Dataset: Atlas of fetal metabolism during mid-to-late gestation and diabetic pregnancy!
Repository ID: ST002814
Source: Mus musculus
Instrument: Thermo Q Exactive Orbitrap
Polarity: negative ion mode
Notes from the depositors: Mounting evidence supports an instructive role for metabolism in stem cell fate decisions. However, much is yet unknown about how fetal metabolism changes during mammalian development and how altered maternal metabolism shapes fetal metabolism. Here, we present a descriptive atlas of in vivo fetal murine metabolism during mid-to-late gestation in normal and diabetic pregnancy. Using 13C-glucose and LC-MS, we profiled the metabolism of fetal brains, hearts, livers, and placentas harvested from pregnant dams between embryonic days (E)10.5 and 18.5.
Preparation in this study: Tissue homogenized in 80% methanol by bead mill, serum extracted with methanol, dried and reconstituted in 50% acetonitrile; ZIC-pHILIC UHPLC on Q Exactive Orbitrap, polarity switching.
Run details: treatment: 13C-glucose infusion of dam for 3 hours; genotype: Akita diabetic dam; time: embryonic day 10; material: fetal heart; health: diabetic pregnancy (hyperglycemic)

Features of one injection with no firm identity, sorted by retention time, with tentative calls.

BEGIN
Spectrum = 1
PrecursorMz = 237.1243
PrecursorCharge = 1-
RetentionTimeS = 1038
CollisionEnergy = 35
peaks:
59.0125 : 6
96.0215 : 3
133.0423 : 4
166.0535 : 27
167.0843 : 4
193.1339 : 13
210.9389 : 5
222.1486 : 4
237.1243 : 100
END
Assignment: Tentative composition C12H17N2O3-. A better scan would help confirm this.

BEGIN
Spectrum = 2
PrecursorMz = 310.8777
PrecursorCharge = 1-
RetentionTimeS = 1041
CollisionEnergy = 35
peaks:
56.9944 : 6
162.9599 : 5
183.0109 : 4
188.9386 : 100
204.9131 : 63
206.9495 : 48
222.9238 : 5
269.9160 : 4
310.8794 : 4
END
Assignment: Reads as inorganic or metal-containing ion. Estimated probability 0.80.

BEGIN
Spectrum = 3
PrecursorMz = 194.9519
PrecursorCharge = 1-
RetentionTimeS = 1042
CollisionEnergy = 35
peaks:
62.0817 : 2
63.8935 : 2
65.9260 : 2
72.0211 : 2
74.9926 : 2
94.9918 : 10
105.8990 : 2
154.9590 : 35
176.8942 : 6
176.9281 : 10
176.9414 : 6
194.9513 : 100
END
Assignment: Reads as inorganic or metal-containing ion. Estimated probability 0.80.

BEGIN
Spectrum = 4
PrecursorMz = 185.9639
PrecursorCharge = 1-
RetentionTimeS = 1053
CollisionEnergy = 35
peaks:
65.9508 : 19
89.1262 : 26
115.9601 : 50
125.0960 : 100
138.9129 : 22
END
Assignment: Reads as inorganic or metal-containing ion. A better scan would help confirm this. Estimated probability 0.78.

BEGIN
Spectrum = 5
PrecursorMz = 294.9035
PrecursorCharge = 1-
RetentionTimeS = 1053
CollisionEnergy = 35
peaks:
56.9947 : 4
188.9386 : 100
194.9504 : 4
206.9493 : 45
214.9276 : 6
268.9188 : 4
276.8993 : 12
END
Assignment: Reads as inorganic or metal-containing ion. Estimated probability 0.80.

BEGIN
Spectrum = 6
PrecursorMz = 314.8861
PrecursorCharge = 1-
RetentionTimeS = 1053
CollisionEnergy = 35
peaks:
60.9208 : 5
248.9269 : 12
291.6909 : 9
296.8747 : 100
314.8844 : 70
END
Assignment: Reads as inorganic or metal-containing ion. Estimated probability 0.65.

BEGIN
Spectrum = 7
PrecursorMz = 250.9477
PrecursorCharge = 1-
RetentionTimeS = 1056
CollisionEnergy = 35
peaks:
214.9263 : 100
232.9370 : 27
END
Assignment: Reads as inorganic or metal-containing ion. Estimated probability 0.80.

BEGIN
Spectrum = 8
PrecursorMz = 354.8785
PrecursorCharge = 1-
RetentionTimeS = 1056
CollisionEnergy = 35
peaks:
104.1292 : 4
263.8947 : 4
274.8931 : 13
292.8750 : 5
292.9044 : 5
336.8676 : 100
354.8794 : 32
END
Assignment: Reads as inorganic or metal-containing ion. Estimated probability 0.80.

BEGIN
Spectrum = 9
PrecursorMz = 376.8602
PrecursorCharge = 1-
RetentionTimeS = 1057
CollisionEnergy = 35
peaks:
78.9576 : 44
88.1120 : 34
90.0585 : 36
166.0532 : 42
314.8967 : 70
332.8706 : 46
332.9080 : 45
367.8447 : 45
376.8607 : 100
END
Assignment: Reads as inorganic or metal-containing ion. Estimated probability 0.65.

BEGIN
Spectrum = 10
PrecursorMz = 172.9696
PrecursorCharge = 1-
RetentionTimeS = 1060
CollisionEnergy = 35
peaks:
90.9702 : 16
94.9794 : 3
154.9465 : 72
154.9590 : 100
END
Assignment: Reads as inorganic or metal-containing ion. Estimated probability 0.80. The spectrum may be mixed.

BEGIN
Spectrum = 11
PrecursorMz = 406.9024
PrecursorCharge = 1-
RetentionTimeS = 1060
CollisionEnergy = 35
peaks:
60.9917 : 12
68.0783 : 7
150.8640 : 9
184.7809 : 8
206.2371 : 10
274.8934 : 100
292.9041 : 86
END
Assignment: Reads as inorganic or metal-containing ion. A better scan would help confirm this. Estimated probability 0.78.

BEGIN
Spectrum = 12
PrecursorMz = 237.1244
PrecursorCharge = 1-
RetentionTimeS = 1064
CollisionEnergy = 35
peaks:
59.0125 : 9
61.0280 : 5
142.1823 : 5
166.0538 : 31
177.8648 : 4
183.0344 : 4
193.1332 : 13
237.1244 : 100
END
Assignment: Tentative composition C12H17N2O3-. A better scan would help confirm this.

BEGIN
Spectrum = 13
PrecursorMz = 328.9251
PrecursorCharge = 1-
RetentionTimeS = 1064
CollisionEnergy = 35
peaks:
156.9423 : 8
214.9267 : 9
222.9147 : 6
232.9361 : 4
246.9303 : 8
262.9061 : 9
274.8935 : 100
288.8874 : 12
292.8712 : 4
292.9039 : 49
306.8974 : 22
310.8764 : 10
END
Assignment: Reads as inorganic or metal-containing ion. Estimated probability 0.80.

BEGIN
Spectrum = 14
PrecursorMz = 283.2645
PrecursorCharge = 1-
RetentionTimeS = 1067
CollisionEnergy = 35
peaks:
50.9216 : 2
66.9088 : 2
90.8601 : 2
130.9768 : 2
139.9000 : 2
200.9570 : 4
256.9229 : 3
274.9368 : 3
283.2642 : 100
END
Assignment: Tentative composition C18H35O2-.

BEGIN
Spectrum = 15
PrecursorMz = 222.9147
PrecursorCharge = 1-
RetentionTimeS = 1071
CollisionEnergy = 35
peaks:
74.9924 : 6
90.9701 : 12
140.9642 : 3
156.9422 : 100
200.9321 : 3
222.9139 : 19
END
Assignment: Reads as inorganic or metal-containing ion. Estimated probability 0.80.

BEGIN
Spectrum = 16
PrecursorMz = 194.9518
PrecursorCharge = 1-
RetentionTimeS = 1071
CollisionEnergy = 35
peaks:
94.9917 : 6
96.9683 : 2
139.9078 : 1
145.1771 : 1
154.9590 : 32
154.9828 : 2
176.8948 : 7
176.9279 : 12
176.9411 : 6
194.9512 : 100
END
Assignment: Reads as inorganic or metal-containing ion. Estimated probability 0.80.
